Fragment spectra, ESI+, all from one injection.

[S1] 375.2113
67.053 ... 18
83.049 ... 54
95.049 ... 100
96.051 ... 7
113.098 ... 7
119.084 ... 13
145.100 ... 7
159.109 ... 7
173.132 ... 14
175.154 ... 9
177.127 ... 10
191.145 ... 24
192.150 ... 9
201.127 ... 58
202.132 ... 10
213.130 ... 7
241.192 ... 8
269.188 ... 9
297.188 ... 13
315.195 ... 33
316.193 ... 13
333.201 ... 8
Tentatively Forskolin, C=CC1(C)CC(=O)C2(O)C(C)(O1)C(OC(C)=O)C(O)C1C(C)(C)CCC(O)C12C or a related isomer (C22H34O7, [M+H-2H2O]+). Likely class: Prenol lipids. This scan alone may not settle the call. Estimated probability 0.66. RT 794 s.
Chance of each structure: 34% Forskolin, C=CC1(C)CC(=O)C2(O)C(C)(O1)C(OC(C)=O)C(O)C1C(C)(C)CCC(O)C12C as [M+H-2H2O]+ | 13% C=CC1(C)CC(=O)C2(O)C(C)(O1)C(OC(C)=O)C=C1C(C)(C)CCC(O)C12C as [M+H-H2O]+ | 10% Isoforskolin, C=CC1(C)CC(=O)C2(O)C(C)(O1)C(O)C(OC(C)=O)C1C(C)(C)CCC(O)C12C as [M+H-2H2O]+ | 43% other
Annotated peaks: 67.053 = C5H7+ | 83.049 = C5H7O+ | 95.049 = C6H7O+ | 113.098 = C7H13O+ | 119.084 = C9H11+ | 145.100 = C11H13+ | 173.132 = C13H17+ | 177.127 = C12H17O+ | 191.145 = C13H19O+ | 201.127 = C14H17O+ | 269.188 = C19H25O+ | 297.188 = C20H25O2+ (loss of C2H6O3) | 315.195 = C20H27O3+ (loss of C2H4O2)

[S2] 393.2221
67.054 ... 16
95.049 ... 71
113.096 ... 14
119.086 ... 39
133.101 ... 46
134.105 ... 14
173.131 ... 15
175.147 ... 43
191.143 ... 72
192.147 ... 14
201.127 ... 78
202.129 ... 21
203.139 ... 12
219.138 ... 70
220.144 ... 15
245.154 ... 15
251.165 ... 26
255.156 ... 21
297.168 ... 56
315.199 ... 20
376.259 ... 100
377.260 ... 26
Tentative composition C22H33O6+. Another ion of the same compound would help confirm this. Estimated probability 0.79. RT 795 s.
Annotated peaks: 67.054 = C5H7+ | 95.049 = C6H7O+ | 113.096 = C7H13O+ | 119.086 = C9H11+ | 133.101 = C10H13+ | 173.131 = C13H17+ | 175.147 = C13H19+ | 191.143 = C13H19O+ | 201.127 = C14H17O+ | 219.138 = C14H19O2+ | 245.154 = C16H21O2+ | 251.165 = C15H23O3+ | 255.156 = C14H23O4+ | 297.168 = C16H25O5+ (loss of C6H8O)

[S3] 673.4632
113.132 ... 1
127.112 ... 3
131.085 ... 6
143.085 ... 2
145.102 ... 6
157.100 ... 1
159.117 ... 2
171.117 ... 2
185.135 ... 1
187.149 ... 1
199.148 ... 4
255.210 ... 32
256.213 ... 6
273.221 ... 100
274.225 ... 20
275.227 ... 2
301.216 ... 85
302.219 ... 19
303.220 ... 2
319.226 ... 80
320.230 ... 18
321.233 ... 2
Tentative composition C40H65O8+. This scan alone may not settle the call. Estimated probability 0.79. RT 805 s.
Annotated peaks: 131.085 = C10H11+ | 145.102 = C11H13+ | 199.148 = C15H19+ | 255.210 = C19H27+ | 273.221 = C19H29O+ | 301.216 = C20H29O2+ | 319.226 = C20H31O3+

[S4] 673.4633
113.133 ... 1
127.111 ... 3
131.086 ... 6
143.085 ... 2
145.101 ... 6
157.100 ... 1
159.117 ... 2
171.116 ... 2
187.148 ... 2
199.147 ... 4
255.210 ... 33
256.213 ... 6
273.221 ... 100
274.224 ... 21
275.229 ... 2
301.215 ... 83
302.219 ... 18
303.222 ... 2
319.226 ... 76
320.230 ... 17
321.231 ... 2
Tentative composition C40H65O8+. This scan alone may not settle the call. Estimated probability 0.87. RT 806 s.
Annotated peaks: 131.086 = C10H11+ | 145.101 = C11H13+ | 255.210 = C19H27+ | 273.221 = C19H29O+ | 301.215 = C20H29O2+ | 319.226 = C20H31O3+

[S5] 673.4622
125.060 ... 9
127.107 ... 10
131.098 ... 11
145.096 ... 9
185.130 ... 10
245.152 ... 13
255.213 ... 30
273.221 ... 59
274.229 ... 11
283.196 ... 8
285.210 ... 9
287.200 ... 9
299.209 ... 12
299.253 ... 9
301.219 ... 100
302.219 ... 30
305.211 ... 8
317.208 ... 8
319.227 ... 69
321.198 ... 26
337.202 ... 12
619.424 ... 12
Tentative composition C40H65O8+. This scan alone may not settle the call. Estimated probability 0.78. RT 1135 s.
Annotated peaks: 125.060 = C7H9O2+ | 185.130 = C14H17+ | 245.152 = C16H21O2+ | 255.213 = C19H27+ | 273.221 = C19H29O+ | 287.200 = C19H27O2+ | 301.219 = C20H29O2+ | 305.211 = C19H29O3+ | 317.208 = C20H29O3+ | 319.227 = C20H31O3+ | 337.202 = C19H29O5+ | 619.424 = C36H59O8+ (loss of C4H6)

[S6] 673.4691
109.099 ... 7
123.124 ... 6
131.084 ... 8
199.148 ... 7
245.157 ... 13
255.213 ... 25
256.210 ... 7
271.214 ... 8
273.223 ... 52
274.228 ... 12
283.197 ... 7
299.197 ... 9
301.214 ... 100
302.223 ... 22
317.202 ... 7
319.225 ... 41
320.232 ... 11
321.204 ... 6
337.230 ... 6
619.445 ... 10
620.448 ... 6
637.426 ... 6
Tentative composition C40H65O8+. Estimated probability 0.80. RT 1135 s.
Annotated peaks: 109.099 = C8H13+ | 131.084 = C10H11+ | 199.148 = C15H19+ | 255.213 = C19H27+ | 273.223 = C19H29O+ | 301.214 = C20H29O2+ | 319.225 = C20H31O3+ | 321.204 = C19H29O4+

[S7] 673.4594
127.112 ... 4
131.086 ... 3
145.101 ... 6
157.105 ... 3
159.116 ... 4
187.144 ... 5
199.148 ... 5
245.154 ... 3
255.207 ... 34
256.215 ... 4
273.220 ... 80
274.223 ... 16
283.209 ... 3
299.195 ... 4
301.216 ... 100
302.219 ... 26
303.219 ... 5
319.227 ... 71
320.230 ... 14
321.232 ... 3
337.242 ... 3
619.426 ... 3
Tentative composition C40H65O8+. This scan alone may not settle the call. Estimated probability 0.77. RT 1138 s.
Annotated peaks: 127.112 = C8H15O+ | 145.101 = C11H13+ | 159.116 = C12H15+ | 199.148 = C15H19+ | 273.220 = C19H29O+ | 301.216 = C20H29O2+ | 319.227 = C20H31O3+

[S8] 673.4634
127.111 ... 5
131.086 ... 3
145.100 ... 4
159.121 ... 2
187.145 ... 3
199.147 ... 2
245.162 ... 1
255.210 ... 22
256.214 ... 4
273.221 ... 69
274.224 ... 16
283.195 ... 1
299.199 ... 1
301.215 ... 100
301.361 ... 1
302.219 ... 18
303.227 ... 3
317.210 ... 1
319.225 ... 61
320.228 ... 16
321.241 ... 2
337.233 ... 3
Tentative composition C40H65O8+. This scan alone may not settle the call. Estimated probability 0.78. RT 1142 s.
Annotated peaks: 127.111 = C8H15O+ | 145.100 = C11H13+ | 255.210 = C19H27+ | 273.221 = C19H29O+ | 301.215 = C20H29O2+ | 319.225 = C20H31O3+

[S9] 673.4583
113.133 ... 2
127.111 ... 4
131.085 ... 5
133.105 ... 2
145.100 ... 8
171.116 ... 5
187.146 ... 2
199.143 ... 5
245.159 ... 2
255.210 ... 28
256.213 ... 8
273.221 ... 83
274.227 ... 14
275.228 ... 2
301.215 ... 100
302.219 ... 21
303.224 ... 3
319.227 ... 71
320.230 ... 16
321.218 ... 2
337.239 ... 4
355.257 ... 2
Tentative composition C40H65O8+. This scan alone may not settle the call. Estimated probability 0.72. RT 1143 s.
Annotated peaks: 131.085 = C10H11+ | 145.100 = C11H13+ | 171.116 = C13H15+ | 255.210 = C19H27+ | 273.221 = C19H29O+ | 301.215 = C20H29O2+ | 319.227 = C20H31O3+

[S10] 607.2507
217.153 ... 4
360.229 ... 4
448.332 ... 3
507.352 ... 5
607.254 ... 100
Tentative composition C32H40NaO10+. This scan alone may not settle the call. RT 1148 s.

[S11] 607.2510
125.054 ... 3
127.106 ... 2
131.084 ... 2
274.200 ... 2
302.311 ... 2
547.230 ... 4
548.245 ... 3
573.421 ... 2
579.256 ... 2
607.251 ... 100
Tentative composition C32H40NaO10+. This scan alone may not settle the call. RT 1150 s.

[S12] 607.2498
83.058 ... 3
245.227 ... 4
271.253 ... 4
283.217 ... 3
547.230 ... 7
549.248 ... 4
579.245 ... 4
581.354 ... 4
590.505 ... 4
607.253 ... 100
Tentative composition C32H40NaO10+. This scan alone may not settle the call. RT 1153 s.

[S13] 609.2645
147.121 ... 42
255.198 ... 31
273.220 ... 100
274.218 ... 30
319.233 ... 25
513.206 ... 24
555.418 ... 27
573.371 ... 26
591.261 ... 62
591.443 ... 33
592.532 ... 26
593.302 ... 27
Tentative composition C32H42NaO10+. This scan alone may not settle the call. RT 1205 s.

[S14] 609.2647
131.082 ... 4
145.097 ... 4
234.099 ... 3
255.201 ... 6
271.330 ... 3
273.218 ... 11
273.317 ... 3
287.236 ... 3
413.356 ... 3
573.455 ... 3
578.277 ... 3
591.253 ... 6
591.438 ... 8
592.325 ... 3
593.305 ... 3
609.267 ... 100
Tentative composition C32H42NaO10+. This scan alone may not settle the call. RT 1205 s.

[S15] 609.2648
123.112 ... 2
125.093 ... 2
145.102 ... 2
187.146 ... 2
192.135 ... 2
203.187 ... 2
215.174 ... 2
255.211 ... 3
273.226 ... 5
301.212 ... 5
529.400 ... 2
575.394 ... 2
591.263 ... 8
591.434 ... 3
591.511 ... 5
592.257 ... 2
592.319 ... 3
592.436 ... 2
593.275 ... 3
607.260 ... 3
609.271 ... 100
Tentative composition C32H42NaO10+. This scan alone may not settle the call. RT 1206 s.

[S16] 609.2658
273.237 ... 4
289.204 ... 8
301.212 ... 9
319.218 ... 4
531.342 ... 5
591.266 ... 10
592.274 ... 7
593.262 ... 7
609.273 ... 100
Tentative composition C32H42NaO10+. This scan alone may not settle the call. RT 1236 s.

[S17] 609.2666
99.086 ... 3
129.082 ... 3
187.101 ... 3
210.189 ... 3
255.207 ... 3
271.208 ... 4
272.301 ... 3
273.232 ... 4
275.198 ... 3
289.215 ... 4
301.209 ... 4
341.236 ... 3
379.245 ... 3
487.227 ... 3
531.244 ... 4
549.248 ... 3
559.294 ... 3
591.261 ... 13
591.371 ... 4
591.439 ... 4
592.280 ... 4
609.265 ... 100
Tentative composition C32H42NaO10+. This scan alone may not settle the call. RT 1237 s.

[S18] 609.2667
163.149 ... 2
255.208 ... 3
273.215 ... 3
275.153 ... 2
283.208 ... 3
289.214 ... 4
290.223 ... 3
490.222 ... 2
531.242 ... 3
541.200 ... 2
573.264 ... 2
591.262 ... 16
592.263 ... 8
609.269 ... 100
Tentative composition C32H42NaO10+. This scan alone may not settle the call. Estimated probability 0.68. RT 1237 s.
Annotated peaks: 163.149 = C12H19+ | 283.208 = C20H27O+ | 531.242 = C32H35O7+ (loss of H7NaO3) | 541.200 = C27H34NaO10+ (loss of C5H8) | 591.262 = C32H40NaO9+ (loss of H2O) | 609.269 = C32H42NaO10+ (precursor)

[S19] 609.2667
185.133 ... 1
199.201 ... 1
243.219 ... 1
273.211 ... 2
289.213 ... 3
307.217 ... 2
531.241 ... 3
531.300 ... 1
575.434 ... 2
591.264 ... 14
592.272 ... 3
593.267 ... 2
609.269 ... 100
Tentative composition C32H42NaO10+. This scan alone may not settle the call. RT 1238 s.

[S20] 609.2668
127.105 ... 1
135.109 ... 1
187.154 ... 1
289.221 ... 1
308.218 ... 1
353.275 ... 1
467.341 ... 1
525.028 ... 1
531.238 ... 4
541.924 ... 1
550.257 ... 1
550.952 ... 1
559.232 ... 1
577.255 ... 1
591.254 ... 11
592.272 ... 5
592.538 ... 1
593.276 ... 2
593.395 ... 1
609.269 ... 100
Tentative composition C32H42NaO10+. This scan alone may not settle the call. Estimated probability 0.75. RT 1238 s.
Annotated peaks: 591.254 = C32H40NaO9+ (loss of H2O) | 609.269 = C32H42NaO10+ (precursor)

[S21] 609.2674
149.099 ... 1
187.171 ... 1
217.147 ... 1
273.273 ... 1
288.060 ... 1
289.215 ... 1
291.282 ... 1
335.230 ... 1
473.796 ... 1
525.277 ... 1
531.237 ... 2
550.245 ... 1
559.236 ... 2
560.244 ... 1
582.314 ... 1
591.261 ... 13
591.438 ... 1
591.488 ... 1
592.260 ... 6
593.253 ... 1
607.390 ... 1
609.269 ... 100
Tentative composition C32H42NaO10+. This scan alone may not settle the call. Estimated probability 0.76. RT 1239 s.
Annotated peaks: 187.171 = C11H23O2+ | 525.277 = C29H42NaO7+ (loss of C3O3) | 591.261 = C32H40NaO9+ (loss of H2O) | 609.269 = C32H42NaO10+ (precursor)

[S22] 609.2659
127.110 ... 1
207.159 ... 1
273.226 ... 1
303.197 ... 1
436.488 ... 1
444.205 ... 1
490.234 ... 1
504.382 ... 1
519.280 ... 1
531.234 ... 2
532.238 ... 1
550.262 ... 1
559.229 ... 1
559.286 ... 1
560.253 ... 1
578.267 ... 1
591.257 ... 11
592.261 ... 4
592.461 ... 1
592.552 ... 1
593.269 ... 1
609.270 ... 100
Tentative composition C32H42NaO10+. This scan alone may not settle the call. Estimated probability 0.73. RT 1239 s.
Annotated peaks: 127.110 = C8H15O+ | 207.159 = C10H23O4+ | 303.197 = C19H27O3+ | 591.257 = C32H40NaO9+ (loss of H2O) | 609.270 = C32H42NaO10+ (precursor)

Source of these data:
Organism: Eremophila cuneifolia
Mass spectrometer: micrOTOF-Q II
This injection: material: leaf extract; setting: eremean; phylogenetic clade: h11
Data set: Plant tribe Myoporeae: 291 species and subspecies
